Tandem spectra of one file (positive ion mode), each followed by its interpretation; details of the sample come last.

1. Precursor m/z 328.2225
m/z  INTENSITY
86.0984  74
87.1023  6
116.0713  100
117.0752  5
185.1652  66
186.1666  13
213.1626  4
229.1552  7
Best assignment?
Tentatively Leu-Val-Pro, CC(C)CC(N)C(=O)NC(C(=O)N1CCCC1C(=O)O)C(C)C or a related isomer (C16H29N3O4, [M+H]+). Class: Carboxylic acids and derivatives. Eluted at 2.3 min.
Fragment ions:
- 86.0984 C5H12N+
- 116.0713 C5H10NO2+
- 185.1652 C10H21N2O+ (C6H9NO3 lost)
- 213.1626 C11H21N2O2+ (C5H9NO2 lost)
- 229.1552 C11H21N2O3+ (C5H9NO lost)
Chance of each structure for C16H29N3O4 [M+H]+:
- 10% Ile-Val-Pro, CCC(C)C(N)C(=O)NC(C(=O)N1CCCC1C(=O)O)C(C)C
- 8% Val-Ile-Pro, CCC(C)C(NC(=O)C(N)C(C)C)C(=O)N1CCCC1C(=O)O
- 6% Leu-Val-Pro, CC(C)CC(N)C(=O)NC(C(=O)N1CCCC1C(=O)O)C(C)C
- 4% Val-Leu-Pro, CC(C)CC(NC(=O)C(N)C(C)C)C(=O)N1CCCC1C(=O)O
- 72% not listed

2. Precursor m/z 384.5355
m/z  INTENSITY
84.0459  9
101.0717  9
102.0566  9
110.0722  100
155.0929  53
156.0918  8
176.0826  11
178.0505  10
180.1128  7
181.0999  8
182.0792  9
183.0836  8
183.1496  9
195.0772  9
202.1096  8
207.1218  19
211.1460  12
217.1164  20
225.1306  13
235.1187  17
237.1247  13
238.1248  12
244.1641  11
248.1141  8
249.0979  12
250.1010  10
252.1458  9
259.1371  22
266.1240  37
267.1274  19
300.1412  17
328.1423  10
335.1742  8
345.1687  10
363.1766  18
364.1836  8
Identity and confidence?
Small ions: 102.0566 C4H8NO2+, 101.0717 C4H9N2O+, 84.0459 C4H6NO+. No confident formula. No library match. Eluted at 2.9 min.

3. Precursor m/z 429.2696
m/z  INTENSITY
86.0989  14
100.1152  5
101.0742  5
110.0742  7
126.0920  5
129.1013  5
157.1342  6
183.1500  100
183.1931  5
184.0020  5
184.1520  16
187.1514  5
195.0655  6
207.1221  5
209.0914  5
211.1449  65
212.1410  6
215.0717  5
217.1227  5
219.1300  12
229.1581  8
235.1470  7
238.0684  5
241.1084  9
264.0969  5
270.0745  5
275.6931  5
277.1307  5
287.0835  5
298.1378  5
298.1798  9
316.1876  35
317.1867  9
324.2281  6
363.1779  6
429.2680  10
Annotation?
Tentative composition C20H37N4O6+. Eluted at 3.4 min.
Fragment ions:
- 126.0920 C7H12NO+
- 129.1013 C6H13N2O+
- 157.1342 C8H17N2O+
- 183.1500 C10H19N2O+
- 209.0914 C10H13N2O3+
- 211.1449 C11H19N2O2+
- 212.1410 C10H18N3O2+
- 215.0717 C13H11O3+
- 217.1227 C14H17O2+
- 241.1084 C12H17O5+ (C8H20N4O lost)
- 298.1378 C13H20N3O5+ (C7H17NO lost)
- 316.1876 C14H26N3O5+ (C6H11NO lost)
- 324.2281 C17H30N3O3+ (C3H7NO3 lost)
- 429.2680 precursor

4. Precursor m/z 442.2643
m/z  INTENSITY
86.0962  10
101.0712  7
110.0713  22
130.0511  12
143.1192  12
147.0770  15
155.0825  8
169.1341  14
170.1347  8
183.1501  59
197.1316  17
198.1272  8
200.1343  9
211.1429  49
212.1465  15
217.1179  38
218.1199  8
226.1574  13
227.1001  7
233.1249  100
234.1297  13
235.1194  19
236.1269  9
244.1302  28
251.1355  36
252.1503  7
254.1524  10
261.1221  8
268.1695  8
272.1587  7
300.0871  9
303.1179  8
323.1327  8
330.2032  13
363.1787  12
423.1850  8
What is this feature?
Small ions: 101.0712 C4H9N2O+, 86.0962 C5H12N+. No confident formula. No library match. Eluted at 3.6 min.

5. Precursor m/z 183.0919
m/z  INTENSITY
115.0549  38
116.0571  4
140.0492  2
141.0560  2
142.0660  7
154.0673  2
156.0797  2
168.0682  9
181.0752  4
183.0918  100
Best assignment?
[M+H]+ of C12H10N2, probably Harman, Cc1nccc2c1[nH]c1ccccc12. Eluted at 3.8 min.
Fragment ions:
- 115.0549 C9H7+ (C3H4N2 lost)
- 140.0492 C10H6N+ (C2H5N lost)
- 142.0660 C10H8N+ (C2H3N lost)
- 154.0673 C11H8N+ (CH3N lost)
- 156.0797 C11H10N+ (HCN lost)
- 183.0918 precursor
Chance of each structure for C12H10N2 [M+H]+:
- 80% Harman, Cc1nccc2c1[nH]c1ccccc12
- 20% not listed

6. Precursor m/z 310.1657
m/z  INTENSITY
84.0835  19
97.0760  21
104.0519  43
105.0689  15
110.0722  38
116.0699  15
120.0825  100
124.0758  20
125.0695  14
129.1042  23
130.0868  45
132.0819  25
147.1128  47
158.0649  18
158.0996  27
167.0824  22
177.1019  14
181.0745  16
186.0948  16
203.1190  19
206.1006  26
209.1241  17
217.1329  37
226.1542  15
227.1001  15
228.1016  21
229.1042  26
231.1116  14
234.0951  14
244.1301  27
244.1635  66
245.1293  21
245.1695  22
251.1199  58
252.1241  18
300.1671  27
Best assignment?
Small ions: 129.1042 C6H13N2O+, 116.0699 C5H10NO2+. No confident formula. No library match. Eluted at 3.9 min.

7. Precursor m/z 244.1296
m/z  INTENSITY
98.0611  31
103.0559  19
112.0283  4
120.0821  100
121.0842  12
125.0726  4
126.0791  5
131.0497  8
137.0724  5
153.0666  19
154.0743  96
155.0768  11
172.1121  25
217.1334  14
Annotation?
Neutral losses: C3H9NO2 to 153.0666. Tentative formulas, best first: C10H18N3O4+ 0.32. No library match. Eluted at 4.1 min.

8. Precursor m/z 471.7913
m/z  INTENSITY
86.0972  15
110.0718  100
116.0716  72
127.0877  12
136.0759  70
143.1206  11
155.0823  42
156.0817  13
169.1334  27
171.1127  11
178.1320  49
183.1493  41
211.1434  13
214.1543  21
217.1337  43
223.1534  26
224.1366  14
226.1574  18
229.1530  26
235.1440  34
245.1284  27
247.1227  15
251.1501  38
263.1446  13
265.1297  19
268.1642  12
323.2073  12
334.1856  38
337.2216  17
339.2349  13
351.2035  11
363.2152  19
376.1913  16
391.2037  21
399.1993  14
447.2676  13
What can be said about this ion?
Small ions: 116.0716 C5H10NO2+, 86.0972 C5H12N+. Commonly read as 86.0972 (leucine or isoleucine immonium), though other structures fit. No confident formula. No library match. Eluted at 5.0 min.

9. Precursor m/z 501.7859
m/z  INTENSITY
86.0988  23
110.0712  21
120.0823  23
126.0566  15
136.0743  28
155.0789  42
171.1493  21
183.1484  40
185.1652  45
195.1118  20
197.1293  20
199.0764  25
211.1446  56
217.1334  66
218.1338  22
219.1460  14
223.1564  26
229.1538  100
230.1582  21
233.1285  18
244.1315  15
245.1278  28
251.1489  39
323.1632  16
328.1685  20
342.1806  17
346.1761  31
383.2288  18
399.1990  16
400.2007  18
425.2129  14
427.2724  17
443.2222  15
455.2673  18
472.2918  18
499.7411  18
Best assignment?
No confident formula. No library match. Eluted at 5.4 min.

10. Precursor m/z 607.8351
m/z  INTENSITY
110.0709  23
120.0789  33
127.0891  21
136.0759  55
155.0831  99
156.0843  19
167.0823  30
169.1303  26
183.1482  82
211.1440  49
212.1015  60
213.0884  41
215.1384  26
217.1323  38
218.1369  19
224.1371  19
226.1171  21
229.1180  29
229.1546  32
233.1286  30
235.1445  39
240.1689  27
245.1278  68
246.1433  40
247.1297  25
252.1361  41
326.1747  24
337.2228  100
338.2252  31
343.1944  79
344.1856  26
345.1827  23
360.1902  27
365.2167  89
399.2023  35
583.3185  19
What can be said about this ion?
No confident formula. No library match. Eluted at 5.4 min.

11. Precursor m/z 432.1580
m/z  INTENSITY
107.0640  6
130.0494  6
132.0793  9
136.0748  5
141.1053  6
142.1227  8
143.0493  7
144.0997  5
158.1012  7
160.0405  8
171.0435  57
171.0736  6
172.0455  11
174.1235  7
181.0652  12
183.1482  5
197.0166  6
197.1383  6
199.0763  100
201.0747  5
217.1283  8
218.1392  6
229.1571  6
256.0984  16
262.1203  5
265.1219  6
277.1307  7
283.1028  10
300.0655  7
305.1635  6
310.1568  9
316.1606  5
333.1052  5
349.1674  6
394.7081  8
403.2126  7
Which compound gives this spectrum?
Tentative composition C21H26N3O5S+. Eluted at 5.5 min.
Fragment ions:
- 107.0640 C3H11N2S+
- 130.0494 C5H8NO3+
- 136.0748 C8H10NO+
- 142.1227 C8H16NO+
- 143.0493 C10H7O+
- 158.1012 C8H16NS+
- 160.0405 C9H6NO2+
- 174.1235 C7H16N3O2+
- 183.1482 C10H19N2O+
- 197.1383 C12H21S+
- 217.1283 C11H21O2S+
- 218.1392 C10H20NO4+
- 283.1028 C14H19O4S+ (C7H7N3O lost)
- 333.1052 C20H17N2OS+ (CH9NO4 lost)

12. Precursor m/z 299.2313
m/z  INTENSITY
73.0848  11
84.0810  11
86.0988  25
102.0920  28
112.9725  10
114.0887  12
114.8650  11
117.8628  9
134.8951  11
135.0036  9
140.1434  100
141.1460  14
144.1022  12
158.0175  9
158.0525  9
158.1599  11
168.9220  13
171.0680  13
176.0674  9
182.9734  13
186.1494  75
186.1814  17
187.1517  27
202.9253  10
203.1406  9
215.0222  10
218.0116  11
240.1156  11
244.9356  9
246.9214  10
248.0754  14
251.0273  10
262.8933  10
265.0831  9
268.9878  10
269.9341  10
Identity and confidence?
Small ions: 140.1434 C9H18N+, 84.0810 C5H10N+. No confident formula. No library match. Eluted at 5.7 min.

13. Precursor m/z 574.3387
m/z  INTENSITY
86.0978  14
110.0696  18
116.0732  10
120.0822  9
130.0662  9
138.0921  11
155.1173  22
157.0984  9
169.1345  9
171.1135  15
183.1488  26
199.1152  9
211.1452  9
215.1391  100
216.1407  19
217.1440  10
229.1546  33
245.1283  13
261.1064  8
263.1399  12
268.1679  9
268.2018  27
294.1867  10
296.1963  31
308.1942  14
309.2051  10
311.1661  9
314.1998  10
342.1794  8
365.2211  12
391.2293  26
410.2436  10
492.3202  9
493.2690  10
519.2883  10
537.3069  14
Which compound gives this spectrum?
Small ions: 86.0978 C5H12N+. No confident formula. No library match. Eluted at 5.7 min.

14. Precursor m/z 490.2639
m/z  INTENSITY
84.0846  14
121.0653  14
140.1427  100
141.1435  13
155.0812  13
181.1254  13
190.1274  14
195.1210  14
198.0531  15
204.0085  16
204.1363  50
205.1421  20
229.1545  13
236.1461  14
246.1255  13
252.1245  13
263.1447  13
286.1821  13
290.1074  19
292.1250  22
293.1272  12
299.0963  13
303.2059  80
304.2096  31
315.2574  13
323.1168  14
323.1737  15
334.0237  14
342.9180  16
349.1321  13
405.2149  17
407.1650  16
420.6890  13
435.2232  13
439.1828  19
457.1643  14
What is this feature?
Small ions: 140.1427 C9H18N+. No confident formula. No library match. Eluted at 6.2 min.

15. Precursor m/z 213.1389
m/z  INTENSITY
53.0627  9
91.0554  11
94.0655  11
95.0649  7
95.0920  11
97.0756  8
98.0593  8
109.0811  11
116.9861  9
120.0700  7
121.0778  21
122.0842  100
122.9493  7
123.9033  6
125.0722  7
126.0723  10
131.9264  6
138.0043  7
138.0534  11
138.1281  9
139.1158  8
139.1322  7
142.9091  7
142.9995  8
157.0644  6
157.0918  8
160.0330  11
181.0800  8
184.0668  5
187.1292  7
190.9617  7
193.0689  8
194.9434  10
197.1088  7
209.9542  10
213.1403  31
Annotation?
Ion C14H17N2+, likely [M+H]+ of C14H16N2; structure open. Eluted at 6.4 min.
Fragment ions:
- 91.0554 C7H7+ (C7H10N2 lost)
- 94.0655 C6H8N+ (C8H9N lost)
- 97.0756 C5H9N2+ (C9H8 lost)
- 121.0778 C7H9N2+ (C7H8 lost)
- 197.1088 C13H13N2+ (CH4 lost)
- 213.1403 precursor
Chance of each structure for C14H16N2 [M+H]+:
- 14% 1-N-benzyl-4-methylbenzene-1,2-diamine, Cc1ccc(NCc2ccccc2)c(N)c1
- 86% not listed

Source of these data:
Instrument: maxis
Preparation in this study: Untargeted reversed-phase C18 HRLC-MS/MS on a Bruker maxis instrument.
Sample metadata: medium: CA-MHB; run type: medium control
Data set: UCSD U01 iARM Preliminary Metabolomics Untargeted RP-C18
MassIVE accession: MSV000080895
